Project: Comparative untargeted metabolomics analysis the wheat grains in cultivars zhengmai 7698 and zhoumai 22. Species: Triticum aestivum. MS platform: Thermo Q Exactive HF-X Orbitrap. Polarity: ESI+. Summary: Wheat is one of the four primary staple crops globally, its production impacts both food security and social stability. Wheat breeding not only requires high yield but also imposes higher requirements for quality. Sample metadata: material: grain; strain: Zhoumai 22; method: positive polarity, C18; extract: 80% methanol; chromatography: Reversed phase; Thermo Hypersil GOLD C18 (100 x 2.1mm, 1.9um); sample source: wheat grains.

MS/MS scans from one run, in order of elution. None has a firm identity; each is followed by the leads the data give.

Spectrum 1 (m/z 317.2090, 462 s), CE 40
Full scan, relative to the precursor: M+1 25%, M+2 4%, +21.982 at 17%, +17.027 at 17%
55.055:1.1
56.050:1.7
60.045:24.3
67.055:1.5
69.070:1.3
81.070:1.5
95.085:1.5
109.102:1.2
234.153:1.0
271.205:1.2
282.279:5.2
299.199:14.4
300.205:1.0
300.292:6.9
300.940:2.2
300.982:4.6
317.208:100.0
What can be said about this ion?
Composition C18H30NaO3+; not identified further. This ion alone may not settle the call.

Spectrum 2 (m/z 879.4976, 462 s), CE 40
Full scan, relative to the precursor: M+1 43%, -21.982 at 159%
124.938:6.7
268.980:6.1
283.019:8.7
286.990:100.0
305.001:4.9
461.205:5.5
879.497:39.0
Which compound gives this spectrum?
Ion C45H77NaO13P+, likely [M+Na]+ of C45H77O13P; structure open. A better scan would help confirm this.
Annotated peaks: 283.019: C6H13NaO9P+ | 879.497: C45H77NaO13P+ precursor

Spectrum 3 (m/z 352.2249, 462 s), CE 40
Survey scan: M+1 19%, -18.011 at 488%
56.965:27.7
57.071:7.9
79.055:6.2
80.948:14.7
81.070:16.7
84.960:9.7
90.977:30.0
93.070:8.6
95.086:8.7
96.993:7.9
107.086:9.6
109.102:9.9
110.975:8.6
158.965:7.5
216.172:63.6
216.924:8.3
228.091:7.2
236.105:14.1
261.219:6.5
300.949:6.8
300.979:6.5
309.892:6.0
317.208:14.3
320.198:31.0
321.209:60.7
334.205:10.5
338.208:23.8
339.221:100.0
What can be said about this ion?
Low-mass fragments fit 109.102 C8H13+, 107.086 C8H11+, 95.086 C7H11+, 93.070 C7H9+, 81.070 C6H9+, 79.055 C6H7+, 57.071 C4H9+.

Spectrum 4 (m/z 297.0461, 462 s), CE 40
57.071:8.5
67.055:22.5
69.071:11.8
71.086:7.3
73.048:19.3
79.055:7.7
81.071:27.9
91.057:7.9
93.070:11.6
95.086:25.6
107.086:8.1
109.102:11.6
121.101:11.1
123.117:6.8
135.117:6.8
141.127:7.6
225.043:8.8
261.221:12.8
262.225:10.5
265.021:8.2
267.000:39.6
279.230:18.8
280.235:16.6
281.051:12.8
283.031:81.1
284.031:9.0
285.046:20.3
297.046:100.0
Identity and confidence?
Formula candidates: C10H17O6S2+ (score 0.64, explains 73%); C13H14ClN2O2S+ (score 0.09, explains 73%). If right, neutral C10H16O6S2, [M+H]+. If C10H17O6S2+: fragment formulas: 283.031 C9H15O6S2+, 267.000 C8H11O6S2+, 265.021 C9H13O5S2+, 225.043 C7H13O6S+, 141.127 C9H17O+, 135.117 C10H15+, 123.117 C9H15+, 121.101 C9H13+, 109.102 C8H13+, 107.086 C8H11+, 95.086 C7H11+, 93.070 C7H9+, 91.057 C4H11S+, 81.071 C6H9+, 79.055 C6H7+, 71.086 C5H11+, 69.071 C5H9+, 67.055 C5H7+, 57.071 C4H9+. The spectrum may be mixed.

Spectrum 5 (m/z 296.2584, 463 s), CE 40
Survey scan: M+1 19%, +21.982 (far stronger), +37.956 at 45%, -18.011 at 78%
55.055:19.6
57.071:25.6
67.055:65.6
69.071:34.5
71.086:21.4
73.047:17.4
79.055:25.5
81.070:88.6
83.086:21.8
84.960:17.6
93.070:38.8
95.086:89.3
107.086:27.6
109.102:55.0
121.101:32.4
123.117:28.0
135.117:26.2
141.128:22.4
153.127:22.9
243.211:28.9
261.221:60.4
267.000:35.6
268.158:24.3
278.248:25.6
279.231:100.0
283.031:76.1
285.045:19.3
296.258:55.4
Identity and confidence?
Composition C18H34NO2+; not identified further.
Annotated peaks: 55.055: C4H7+ | 57.071: C4H9+ | 67.055: C5H7+ | 69.071: C5H9+ | 71.086: C5H11+ | 79.055: C6H7+ | 81.070: C6H9+ | 83.086: C6H11+ | 93.070: C7H9+ | 95.086: C7H11+ | 107.086: C8H11+ | 109.102: C8H13+ | 121.101: C9H13+ | 123.117: C9H15+ | 135.117: C10H15+ | 141.128: C9H17O+ | 153.127: C10H17O+ | 243.211: C18H27+ (loss of 2 H2O + NH3) | 261.221: C18H29O+ (loss of H2O + NH3) | 278.248: C18H32NO+ (loss of H2O) | 296.258: C18H34NO2+ precursor

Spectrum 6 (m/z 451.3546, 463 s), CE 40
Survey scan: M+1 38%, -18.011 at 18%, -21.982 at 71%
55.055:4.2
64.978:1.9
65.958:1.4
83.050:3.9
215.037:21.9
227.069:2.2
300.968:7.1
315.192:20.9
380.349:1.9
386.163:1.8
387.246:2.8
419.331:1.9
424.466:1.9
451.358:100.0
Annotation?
Composition C29H48NaO2+; not identified further. This ion alone may not settle the call.

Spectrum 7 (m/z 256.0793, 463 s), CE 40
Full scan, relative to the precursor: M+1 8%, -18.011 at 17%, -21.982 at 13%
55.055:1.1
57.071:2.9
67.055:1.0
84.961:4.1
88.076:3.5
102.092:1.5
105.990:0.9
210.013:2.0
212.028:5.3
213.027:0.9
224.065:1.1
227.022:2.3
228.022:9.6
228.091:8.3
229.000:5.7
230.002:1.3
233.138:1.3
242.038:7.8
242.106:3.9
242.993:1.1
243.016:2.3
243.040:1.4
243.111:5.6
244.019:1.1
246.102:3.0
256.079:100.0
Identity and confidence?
Low-mass fragments fit 102.092 C5H12NO+, 88.076 C4H10NO+, 67.055 C5H7+, 57.071 C4H9+, 55.055 C4H7+.

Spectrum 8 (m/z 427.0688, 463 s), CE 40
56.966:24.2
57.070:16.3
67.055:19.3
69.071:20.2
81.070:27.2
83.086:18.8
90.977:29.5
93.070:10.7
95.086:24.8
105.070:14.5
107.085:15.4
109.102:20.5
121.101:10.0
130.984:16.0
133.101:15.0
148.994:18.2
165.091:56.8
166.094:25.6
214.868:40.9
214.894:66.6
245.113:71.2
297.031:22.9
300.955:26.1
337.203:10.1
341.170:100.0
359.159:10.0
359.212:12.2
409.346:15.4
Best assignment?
Low-mass fragments fit 133.101 C10H13+, 121.101 C9H13+, 109.102 C8H13+, 107.085 C8H11+, 105.070 C8H9+, 95.086 C7H11+, 93.070 C7H9+, 83.086 C6H11+, 81.070 C6H9+, 69.071 C5H9+, 67.055 C5H7+, 57.070 C4H9+. The spectrum may be mixed.

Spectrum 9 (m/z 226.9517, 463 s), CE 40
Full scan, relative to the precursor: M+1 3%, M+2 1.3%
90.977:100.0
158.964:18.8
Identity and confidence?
Probably not a sample metabolite as such: salt cluster ion, C3HO4F3Na3+. A better scan would help confirm this.

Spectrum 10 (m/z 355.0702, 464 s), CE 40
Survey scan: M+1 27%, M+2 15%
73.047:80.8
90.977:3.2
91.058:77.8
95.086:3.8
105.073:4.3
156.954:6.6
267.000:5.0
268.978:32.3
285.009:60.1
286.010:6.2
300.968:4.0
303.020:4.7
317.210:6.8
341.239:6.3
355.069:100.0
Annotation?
Likely siloxane background ion.

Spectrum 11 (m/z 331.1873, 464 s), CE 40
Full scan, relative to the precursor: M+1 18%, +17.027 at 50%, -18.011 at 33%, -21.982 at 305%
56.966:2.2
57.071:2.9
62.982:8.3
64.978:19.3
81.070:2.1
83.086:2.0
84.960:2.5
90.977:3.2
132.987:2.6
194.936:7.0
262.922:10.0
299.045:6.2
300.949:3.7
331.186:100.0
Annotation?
Low-mass fragments fit 83.086 C6H11+, 81.070 C6H9+, 57.071 C4H9+.

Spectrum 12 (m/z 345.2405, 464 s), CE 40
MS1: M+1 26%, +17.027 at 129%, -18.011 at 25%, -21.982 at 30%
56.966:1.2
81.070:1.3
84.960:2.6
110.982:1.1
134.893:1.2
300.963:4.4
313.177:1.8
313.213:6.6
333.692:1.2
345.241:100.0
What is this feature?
Ion formula probably C20H34NaO3+. This ion alone may not settle the call.

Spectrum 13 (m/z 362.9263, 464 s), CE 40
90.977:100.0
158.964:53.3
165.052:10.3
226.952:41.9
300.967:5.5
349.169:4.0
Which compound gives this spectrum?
Likely inorganic or metal-containing ion. The spectrum may be mixed.

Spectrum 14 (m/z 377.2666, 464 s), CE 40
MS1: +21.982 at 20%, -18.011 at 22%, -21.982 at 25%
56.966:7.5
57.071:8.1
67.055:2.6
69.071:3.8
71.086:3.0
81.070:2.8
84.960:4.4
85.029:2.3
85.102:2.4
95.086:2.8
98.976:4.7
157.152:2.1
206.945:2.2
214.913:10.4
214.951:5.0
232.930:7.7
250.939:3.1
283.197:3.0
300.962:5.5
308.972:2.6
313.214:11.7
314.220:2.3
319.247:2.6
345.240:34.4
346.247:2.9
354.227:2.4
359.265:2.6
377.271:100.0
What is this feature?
Neutral losses: CH4O to 345.240. Low-mass fragments fit 95.086 C7H11+, 85.102 C6H13+, 85.029 C4H5O2+, 81.070 C6H9+, 71.086 C5H11+, 69.071 C5H9+, 67.055 C5H7+, 57.071 C4H9+.

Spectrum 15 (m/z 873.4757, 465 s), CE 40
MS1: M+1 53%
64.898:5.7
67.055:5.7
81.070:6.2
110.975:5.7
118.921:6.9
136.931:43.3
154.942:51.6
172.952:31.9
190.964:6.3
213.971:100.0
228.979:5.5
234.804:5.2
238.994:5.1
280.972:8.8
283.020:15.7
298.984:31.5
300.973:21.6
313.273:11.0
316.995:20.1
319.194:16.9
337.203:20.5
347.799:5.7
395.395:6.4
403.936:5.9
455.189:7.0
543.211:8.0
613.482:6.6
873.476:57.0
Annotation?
Low-mass fragments fit 81.070 C6H9+, 67.055 C5H7+.

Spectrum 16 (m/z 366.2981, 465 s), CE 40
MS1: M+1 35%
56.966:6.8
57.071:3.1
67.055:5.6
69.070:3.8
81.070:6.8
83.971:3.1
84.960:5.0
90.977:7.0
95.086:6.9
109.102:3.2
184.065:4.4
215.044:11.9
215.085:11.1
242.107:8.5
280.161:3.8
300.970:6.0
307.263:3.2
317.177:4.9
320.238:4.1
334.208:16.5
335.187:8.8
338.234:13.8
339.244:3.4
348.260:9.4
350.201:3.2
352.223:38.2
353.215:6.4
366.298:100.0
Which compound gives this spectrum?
Low-mass fragments fit 109.102 C8H13+, 95.086 C7H11+, 81.070 C6H9+, 69.070 C5H9+, 67.055 C5H7+, 57.071 C4H9+.

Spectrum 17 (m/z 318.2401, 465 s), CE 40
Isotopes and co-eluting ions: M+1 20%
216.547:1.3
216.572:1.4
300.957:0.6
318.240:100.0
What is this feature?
Composition C18H33NNaO2+; not identified further. This ion alone may not settle the call.

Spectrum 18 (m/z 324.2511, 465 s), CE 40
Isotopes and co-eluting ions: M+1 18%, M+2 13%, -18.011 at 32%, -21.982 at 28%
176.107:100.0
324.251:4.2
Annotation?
Unknown.

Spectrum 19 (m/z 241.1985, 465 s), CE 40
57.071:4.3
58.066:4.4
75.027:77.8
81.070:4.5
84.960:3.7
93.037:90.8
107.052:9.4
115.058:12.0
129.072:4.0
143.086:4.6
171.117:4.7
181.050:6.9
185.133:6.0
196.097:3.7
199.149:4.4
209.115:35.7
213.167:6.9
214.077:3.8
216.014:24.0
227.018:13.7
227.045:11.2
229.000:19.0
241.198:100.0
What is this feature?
Unknown. The spectrum may be mixed.
